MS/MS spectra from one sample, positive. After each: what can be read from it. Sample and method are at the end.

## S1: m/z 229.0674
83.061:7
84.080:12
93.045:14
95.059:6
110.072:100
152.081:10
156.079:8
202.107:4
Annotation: Unassigned. tR 0.2 min.

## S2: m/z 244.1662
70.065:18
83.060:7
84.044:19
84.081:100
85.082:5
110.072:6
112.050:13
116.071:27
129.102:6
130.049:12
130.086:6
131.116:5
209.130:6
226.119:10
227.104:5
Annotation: Tentatively Lysylproline, NCCCCC(N)C(=O)N1CCCC1C(=O)O or a related isomer (C11H21N3O3, [M+H]+). Class: Carboxylic acids and derivatives. Confidence 0.65. tR 0.3 min.
Structure candidates for C11H21N3O3 [M+H]+, most likely first: Lysylproline, NCCCCC(N)C(=O)N1CCCC1C(=O)O, p=65%; other, p=35%
Assigned peaks: 70.065 C4H8N+ loss of C7H14N2O3; 83.060 C4H7N2+ loss of C7H15NO3; 84.044 C4H6NO+ loss of C7H16N2O2; 84.081 C5H10N+ loss of C6H12N2O3; 110.072 C5H8N3+ loss of C6H14O3; 112.050 C4H6N3O+ loss of C7H16O2; 116.071 C5H10NO2+ loss of C6H12N2O; 130.049 C5H8NO3+ loss of C6H14N2; 130.086 C6H12NO2+ loss of C5H10N2O

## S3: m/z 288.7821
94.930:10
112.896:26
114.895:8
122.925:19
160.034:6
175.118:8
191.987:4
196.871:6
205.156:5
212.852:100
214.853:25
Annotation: Likely inorganic or metal-containing ion. Confidence 0.80. tR 0.2 min.

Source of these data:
Organism or sample type: Homo sapiens
Instrument: maXis
Study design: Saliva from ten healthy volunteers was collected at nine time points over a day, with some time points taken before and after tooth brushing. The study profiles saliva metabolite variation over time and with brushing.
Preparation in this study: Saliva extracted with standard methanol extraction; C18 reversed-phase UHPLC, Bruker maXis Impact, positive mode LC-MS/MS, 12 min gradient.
Extract: methanol
Material: saliva
Time: time point 6
Title: SEED - Saliva Metabolomics
